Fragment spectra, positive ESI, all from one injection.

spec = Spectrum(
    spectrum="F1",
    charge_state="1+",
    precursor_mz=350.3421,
    peaks=[(81.0701,6,"C6H9+"),(83.0858,6,"C6H11+"),(89.0598,7),(95.0856,4,"C7H11+"),(97.0649,2,"C6H9O+"),(97.1014,5,"C7H13+"),(109.1015,4,"C8H13+"),(123.1172,2,"C9H15+"),(133.0858,2),(135.1175,3,"C10H15+"),(149.1330,2,"C11H17+"),(151.0968,11),(240.8075,2),(315.1606,2),(321.3162,5,"C22H41O+ (CH3N lost)"),(333.3156,2,"C23H41O+ (NH3 lost)"),(348.1338,2),(350.3423,100,"C23H44NO+ precursor")]
)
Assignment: The ion is C23H44NO+. Eluted at 12.6 min.

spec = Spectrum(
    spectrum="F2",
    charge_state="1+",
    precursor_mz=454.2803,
    peaks=[(95.0493,32,"C6H7O+"),(95.0857,33,"C7H11+"),(105.0700,34,"C8H9+"),(107.0857,37,"C8H11+"),(119.0857,35,"C9H11+"),(143.0857,31,"C11H11+"),(145.1014,36,"C11H13+"),(157.1014,36,"C12H13+"),(163.0755,30,"C10H11O2+"),(171.1169,28,"C13H15+"),(183.1169,30,"C14H15+"),(195.1170,28,"C15H15+"),(209.1331,28,"C16H17+"),(249.1647,39,"C19H21+"),(267.1749,59),(295.1697,100),(313.1803,52),(419.2020,31)]
)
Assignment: Likely formula C24H36O7 ([M+NH4]+, ion C24H40NO7+). Eluted at 9.0 min.

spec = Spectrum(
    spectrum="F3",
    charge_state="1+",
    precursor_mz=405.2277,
    peaks=[(81.0701,65,"C6H9+"),(93.0700,64,"C7H9+"),(95.0492,67,"C6H7O+"),(95.0856,67,"C7H11+"),(105.0700,73,"C8H9+"),(107.0856,74,"C8H11+"),(119.0857,73,"C9H11+"),(131.0857,74,"C10H11+"),(143.0857,100,"C11H11+"),(145.1013,97,"C11H13+"),(157.1014,84,"C12H13+"),(169.1013,82,"C13H13+"),(171.1170,65,"C13H15+"),(183.1170,71,"C14H15+"),(197.1327,68,"C15H17+"),(209.1330,68,"C16H17+"),(267.1747,88,"C19H23O+"),(295.1694,78,"C20H23O2+")]
)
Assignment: Likely formula C23H32O6 ([M+H]+, ion C23H33O6+). Eluted at 9.0 min.

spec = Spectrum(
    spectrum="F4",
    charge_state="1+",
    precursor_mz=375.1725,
    peaks=[(105.0700,41,"C8H9+"),(119.0856,44,"C9H11+"),(131.0856,42,"C10H11+"),(143.0857,52,"C11H11+"),(145.1013,44,"C11H13+"),(155.0857,54,"C12H11+"),(157.1013,44,"C12H13+"),(169.1013,62,"C13H13+"),(181.1013,52,"C14H13+"),(183.1170,71,"C14H15+"),(195.1170,100,"C15H15+"),(209.1327,74,"C16H17+"),(211.1121,48,"C15H15O+"),(212.1197,72,"C15H16O+•"),(247.0888,65,"C15H16ClO+"),(279.1747,52,"C20H23O+ (C2H5ClO2 lost)"),(287.1564,44,"C19H24Cl+ (C3H4O3 lost)"),(315.1514,91,"C20H24ClO+ (C2H4O2 lost)")]
)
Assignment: Likely formula C22H31ClO5 ([M+H-2H2O]+, ion C22H28ClO3+). Eluted at 10.5 min.

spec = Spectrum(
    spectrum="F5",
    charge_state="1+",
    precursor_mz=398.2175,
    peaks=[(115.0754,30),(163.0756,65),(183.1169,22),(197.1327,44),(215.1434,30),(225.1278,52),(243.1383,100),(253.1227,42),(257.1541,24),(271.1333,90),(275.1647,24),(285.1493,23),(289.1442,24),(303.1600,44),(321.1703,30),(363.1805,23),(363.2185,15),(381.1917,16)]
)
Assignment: Reads as calcium adduct ion (CaC16H38O8+). Eluted at 8.7 min.

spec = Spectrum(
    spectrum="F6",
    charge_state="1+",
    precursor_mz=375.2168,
    peaks=[(81.0701,62,"C6H9+"),(93.0700,60,"C7H9+"),(105.0700,72,"C8H9+"),(107.0856,64,"C8H11+"),(119.0857,70,"C9H11+"),(131.0857,68,"C10H11+"),(133.1013,58,"C10H13+"),(143.0858,60,"C11H11+"),(145.1014,63,"C11H13+"),(151.0756,56,"C9H11O2+"),(157.1015,60,"C12H13+"),(171.1171,52,"C13H15+"),(177.0913,60,"C11H13O2+"),(209.1331,56,"C16H17+"),(297.1853,70,"C20H25O2+ (C2H6O3 lost)"),(357.2068,100,"C22H29O4+ (H2O lost)"),(359.0290,91),(375.2177,85,"C22H31O5+ precursor")]
)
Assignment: Likely formula C22H30O5 ([M+H]+, ion C22H31O5+). Eluted at 8.1 min.

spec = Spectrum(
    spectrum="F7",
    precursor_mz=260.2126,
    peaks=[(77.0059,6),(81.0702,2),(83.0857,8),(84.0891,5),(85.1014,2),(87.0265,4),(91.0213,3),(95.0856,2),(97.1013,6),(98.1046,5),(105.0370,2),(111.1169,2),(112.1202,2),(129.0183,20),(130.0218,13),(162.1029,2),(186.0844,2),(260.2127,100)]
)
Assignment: Ion formula probably C15H31OS+. What was isolated is the M+1 isotope of that ion. Eluted at 10.6 min.

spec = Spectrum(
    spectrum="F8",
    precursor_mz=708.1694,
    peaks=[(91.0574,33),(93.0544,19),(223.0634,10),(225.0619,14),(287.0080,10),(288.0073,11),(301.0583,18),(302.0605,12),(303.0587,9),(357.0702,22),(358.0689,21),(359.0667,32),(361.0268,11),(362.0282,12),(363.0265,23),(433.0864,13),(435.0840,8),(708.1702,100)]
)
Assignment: Fragments with one fitting formula: 93.0544 C3H9O3+. Eluted at 12.1 min.

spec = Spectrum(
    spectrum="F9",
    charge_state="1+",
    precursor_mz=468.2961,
    peaks=[(85.0650,22,"C5H9O+"),(105.0700,18,"C8H9+"),(107.0856,13,"C8H11+"),(109.0649,13,"C7H9O+"),(119.0857,14,"C9H11+"),(131.0857,11,"C10H11+"),(133.1013,11,"C10H13+"),(137.0962,23,"C9H13O+"),(145.1013,19,"C11H13+"),(171.1169,11,"C13H15+"),(195.1171,13,"C15H15+"),(209.1328,13,"C16H17+"),(217.1227,16,"C14H17O2+"),(239.1072,13,"C16H15O2+"),(255.1384,15,"C17H19O2+"),(295.1697,100),(327.1959,93),(387.2172,94,"C23H31O5+ (C2H11NO2 lost)")]
)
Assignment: Likely formula C25H38O7 ([M+NH4]+, ion C25H42NO7+). A better scan would help confirm this. Eluted at 10.1 min.

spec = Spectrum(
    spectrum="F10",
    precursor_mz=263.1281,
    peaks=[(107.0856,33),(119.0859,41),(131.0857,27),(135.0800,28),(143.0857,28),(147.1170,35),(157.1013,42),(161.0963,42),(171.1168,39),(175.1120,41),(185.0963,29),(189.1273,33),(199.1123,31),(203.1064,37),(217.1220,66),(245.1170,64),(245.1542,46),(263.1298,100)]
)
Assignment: Losses from the precursor: H2O to 245.1170, CH2O2 to 217.1220, C2H4O2 to 203.1064, C2H2O3 to 189.1273. Fragments with one fitting formula: 171.1168 C13H15+, 157.1013 C12H13+, 147.1170 C11H15+, 143.0857 C11H11+, 131.0857 C10H11+, 119.0859 C9H11+, 107.0856 C8H11+. Eluted at 14.3 min.

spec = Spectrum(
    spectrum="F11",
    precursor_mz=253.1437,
    peaks=[(81.0701,3),(95.0492,6,"C6H7O+"),(95.0856,5,"C7H11+"),(105.0700,2),(107.0856,4),(109.1013,5,"C8H13+"),(119.0856,3),(121.1013,4,"C9H13+"),(133.1013,3),(137.0598,23,"C8H9O2+"),(147.1170,4),(149.1327,2),(165.0548,3),(179.1068,100,"C11H15O2+ (C3H6O2 lost)"),(195.1381,5,"C12H19O2+ (C2H2O2 lost)"),(197.1180,5,"C11H17O3+ (C3H4O lost)"),(203.1797,9),(221.1184,11,"C13H17O3+ (CH4O lost)")]
)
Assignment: Likely formula C14H20O4 ([M+H]+, ion C14H21O4+). Eluted at 9.7 min.

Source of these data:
Source given for the study: environmental samples
Acquired on: Q Exactive
Study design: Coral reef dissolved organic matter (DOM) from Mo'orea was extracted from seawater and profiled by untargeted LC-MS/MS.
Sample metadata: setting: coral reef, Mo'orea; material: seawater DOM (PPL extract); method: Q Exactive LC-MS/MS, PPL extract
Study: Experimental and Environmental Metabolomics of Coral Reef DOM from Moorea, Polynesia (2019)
